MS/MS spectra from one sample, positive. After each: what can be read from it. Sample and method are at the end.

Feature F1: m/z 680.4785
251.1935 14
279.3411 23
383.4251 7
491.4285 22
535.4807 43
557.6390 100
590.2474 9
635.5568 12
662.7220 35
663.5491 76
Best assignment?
Tentative composition C42H67NO4P+. Another ion of the same compound would help confirm this. Much of the strong signal is not assigned to this ion. RT 21.2 min.

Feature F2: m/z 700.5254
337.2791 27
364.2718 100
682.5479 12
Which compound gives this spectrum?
Ion formula C39H75NO7P+; adduct and structure open. This scan alone may not settle the call. RT 20.5 min.

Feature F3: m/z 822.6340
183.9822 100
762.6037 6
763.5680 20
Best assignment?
Tentative composition C48H89NO7P+. This scan alone may not settle the call. Much of the strong signal is not assigned to this ion. RT 22.4 min.

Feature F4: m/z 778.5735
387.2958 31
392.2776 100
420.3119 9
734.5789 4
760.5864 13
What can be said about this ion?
Tentative composition C45H81NO7P+. RT 22.4 min.
Peak assignments: 392.2776 C23H38NO4+ | 420.3119 C25H42NO4+

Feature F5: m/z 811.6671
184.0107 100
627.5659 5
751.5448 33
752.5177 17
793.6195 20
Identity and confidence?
Tentative composition C47H92N2O6P+. This scan alone may not settle the call. RT 22.6 min.

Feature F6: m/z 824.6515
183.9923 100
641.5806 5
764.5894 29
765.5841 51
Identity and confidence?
Tentative composition C48H91NO7P+. This scan alone may not settle the call. RT 22.7 min.
Peak assignments: 183.9923 C7H5O4P+•

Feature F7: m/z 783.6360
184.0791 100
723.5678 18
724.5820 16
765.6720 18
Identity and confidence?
Tentative composition C45H88N2O6P+. This scan alone may not settle the call. Much of the strong signal is not assigned to this ion. RT 20.8 min.

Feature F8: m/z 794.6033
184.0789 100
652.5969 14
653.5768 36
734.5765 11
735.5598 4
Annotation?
Tentative composition C46H85NO7P+. Much of the strong signal is not assigned to this ion. RT 20.8 min.

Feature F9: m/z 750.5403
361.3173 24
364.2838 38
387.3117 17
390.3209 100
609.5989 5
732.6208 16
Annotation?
Tentative composition C43H77NO7P+. This scan alone may not settle the call. RT 20.4 min.

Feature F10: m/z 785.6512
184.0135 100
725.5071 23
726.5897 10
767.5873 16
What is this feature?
A weak lead: SM 40:2;O2, C45H89N2O6P, [M+H]+. RT 22.6 min.

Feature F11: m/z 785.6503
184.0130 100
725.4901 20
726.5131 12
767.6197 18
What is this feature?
Probably SM 40:2;O2, C45H89N2O6P, as [M+H]+. RT 22.0 min.
Peak assignments: 767.6197 C45H86NO6P+•

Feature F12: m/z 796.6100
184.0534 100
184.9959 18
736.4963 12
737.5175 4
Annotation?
Tentative composition C46H85NO7P+. The selected precursor is its M+2 isotope peak. RT 20.2 min.

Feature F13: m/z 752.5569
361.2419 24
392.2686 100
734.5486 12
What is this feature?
Tentative composition C43H79NO7P+. RT 22.0 min.
Peak assignments: 734.5486 C43H77NO6P+ (H2O lost)

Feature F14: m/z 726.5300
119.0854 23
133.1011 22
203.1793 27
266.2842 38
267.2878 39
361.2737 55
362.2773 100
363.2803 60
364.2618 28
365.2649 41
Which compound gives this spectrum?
Low-mass fragments fit 133.1011 C10H13+, 119.0854 C9H11+. Formula: undetermined. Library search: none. RT 20.2 min.

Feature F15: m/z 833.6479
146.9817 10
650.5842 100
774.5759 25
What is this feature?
C47H91N2NaO6P+; most likely C47H91N2O6P as [M+Na]+. No structure assigned. Likely class: Sphingolipids. RT 22.4 min.
Peak assignments: 146.9817 C2H5NaO4P+ | 774.5759 C44H82NNaO6P+ (C3H9N lost)

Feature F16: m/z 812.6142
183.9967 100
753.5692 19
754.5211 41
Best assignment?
Tentative composition C46H87NO8P+. This scan alone may not settle the call. Much of the strong signal is not assigned to this ion. RT 21.9 min.

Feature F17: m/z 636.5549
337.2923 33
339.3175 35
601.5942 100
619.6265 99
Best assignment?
Reads as inorganic or metal-containing ion. RT 22.6 min.

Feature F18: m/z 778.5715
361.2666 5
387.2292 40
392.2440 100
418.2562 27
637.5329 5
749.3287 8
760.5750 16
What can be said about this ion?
Ion formula C45H81NO7P+; adduct and structure open. This scan alone may not settle the call. RT 22.1 min.

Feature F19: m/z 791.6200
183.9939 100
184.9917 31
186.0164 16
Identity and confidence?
Tentative composition C47H84NO8+. The selected precursor is its M+1 isotope peak. RT 22.2 min.

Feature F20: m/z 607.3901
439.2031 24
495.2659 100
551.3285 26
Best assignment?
C38H56O4P+; most likely C38H55O4P as [M+H]+. No structure assigned. Likely class: Organic phosphoric acids and derivatives. RT 21.2 min.
Peak assignments: 439.2031 C26H32O4P+ (C12H24 lost) | 495.2659 C30H40O4P+ (C8H16 lost) | 551.3285 C34H48O4P+ (C4H8 lost)
Chance of each structure for C38H55O4P [M+H]+: CC(C)(C)c1ccc(OP(=O)(Oc2ccc(C(C)(C)C)cc2C(C)(C)C)Oc2ccc(C(C)(C)C)cc2C(C)(C)C)cc1 (in silico) 0.16 | (2-tert-butylphenyl) bis(2,4-ditert-butylphenyl) phosphate, CC(C)(C)c1ccc(OP(=O)(Oc2ccccc2C(C)(C)C)Oc2ccc(C(C)(C)C)cc2C(C)(C)C)c(C(C)(C)C)c1 0.04 | other 0.80

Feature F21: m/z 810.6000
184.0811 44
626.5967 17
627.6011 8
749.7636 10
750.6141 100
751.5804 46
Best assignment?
C46H85NO8P+; most likely C46H84NO8P as [M+H]+. No structure assigned. Likely class: Glycerophospholipids. This scan alone may not settle the call. RT 21.0 min.
Peak assignments: 626.5967 C43H78O2+•

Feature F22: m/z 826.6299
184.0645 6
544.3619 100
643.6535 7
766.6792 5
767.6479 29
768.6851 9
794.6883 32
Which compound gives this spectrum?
Tentative composition C47H89NO8P+. Much of the strong signal is not assigned to this ion. RT 21.4 min.

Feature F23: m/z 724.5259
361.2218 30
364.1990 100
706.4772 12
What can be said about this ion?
Tentative composition C41H75NO7P+. This scan alone may not settle the call. RT 20.3 min.

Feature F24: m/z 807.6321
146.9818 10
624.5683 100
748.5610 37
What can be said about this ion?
A weak lead: SM 40:2;O2, C45H89N2O6P, [M+Na]+. RT 22.3 min.
Peak assignments: 146.9818 C2H5NaO4P+ | 748.5610 C42H80NNaO6P+ (C3H9N lost)

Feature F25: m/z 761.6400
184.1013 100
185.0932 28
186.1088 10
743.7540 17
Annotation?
Tentative composition C43H88N2O6P+. The selected precursor is its M+2 isotope peak. RT 22.3 min.

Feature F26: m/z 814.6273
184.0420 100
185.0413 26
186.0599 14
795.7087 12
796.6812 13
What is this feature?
Tentative composition C46H89NO8P+. This scan alone may not settle the call. RT 22.2 min.

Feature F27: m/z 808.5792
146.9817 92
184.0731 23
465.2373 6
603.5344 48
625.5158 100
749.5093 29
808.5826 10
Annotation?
C44H84NNaO8P+; most likely C44H84NO8P as [M+Na]+. No structure assigned. Likely class: Glycerophospholipids. RT 21.1 min.
Peak assignments: 146.9817 C2H5NaO4P+ | 465.2373 C23H39NaO6P+ | 603.5344 C39H71O4+ | 749.5093 C41H75NaO8P+ (C3H9N lost) | 808.5826 C44H84NNaO8P+ precursor

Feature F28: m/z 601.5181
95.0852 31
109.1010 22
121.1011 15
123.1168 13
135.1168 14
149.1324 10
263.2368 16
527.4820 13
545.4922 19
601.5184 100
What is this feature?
Tentative composition C39H69O4+. RT 22.5 min.
Peak assignments: 95.0852 C7H11+ | 109.1010 C8H13+ | 121.1011 C9H13+ | 123.1168 C9H15+ | 135.1168 C10H15+ | 149.1324 C11H17+ | 263.2368 C18H31O+ | 527.4820 C36H63O2+ (C3H6O2 lost) | 545.4922 C36H65O3+ (C3H4O lost) | 601.5184 C39H69O4+ precursor

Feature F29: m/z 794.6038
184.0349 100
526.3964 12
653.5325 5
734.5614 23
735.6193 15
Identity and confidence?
Tentative composition C46H85NO7P+. RT 21.7 min.

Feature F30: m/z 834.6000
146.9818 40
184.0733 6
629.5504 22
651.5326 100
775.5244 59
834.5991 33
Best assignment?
Tentative composition C46H86NNaO8P+. Likely class: Glycerophospholipids. RT 21.5 min.
Peak assignments: 146.9818 C2H5NaO4P+ | 629.5504 C41H73O4+ | 775.5244 C43H77NaO8P+ (C3H9N lost) | 834.5991 C46H86NNaO8P+ precursor

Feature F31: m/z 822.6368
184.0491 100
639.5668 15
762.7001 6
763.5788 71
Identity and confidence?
Tentative composition C48H89NO7P+. This scan alone may not settle the call. RT 21.8 min.

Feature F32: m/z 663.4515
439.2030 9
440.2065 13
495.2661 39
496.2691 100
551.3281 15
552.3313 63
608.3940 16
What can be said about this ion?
[M+H]+ of C42H63O4P, probably Tris(2,4-di-tert-butylphenyl)phosphate, CC(C)(C)c1ccc(OP(=O)(Oc2ccc(C(C)(C)C)cc2C(C)(C)C)Oc2ccc(C(C)(C)C)cc2C(C)(C)C)c(C(C)(C)C)c1. RT 21.2 min.

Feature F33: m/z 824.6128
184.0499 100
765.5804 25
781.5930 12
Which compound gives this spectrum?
Tentative composition C47H87NO8P+. This scan alone may not settle the call. RT 21.6 min.
Peak assignments: 765.5804 C45H82O7P+ (C2H5NO lost)

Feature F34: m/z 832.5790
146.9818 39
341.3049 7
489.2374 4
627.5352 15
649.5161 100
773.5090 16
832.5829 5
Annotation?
A weak lead: PC 38:4, C46H84NO8P, [M+Na]+. RT 20.8 min.
Peak assignments: 146.9818 C2H5NaO4P+ | 341.3049 C21H41O3+ | 489.2374 C25H39NaO6P+ | 627.5352 C41H71O4+ | 773.5090 C43H75NaO8P+ (C3H9N lost) | 832.5829 C46H84NNaO8P+ precursor

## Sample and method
Sample origin: Homo sapiens
MS platform: LTQ Velos ETD
Preparation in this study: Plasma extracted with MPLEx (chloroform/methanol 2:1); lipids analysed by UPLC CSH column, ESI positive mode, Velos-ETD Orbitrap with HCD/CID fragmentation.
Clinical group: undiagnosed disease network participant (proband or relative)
Method: LC-MS/MS lipidomics, positive mode
Material: blood plasma
Data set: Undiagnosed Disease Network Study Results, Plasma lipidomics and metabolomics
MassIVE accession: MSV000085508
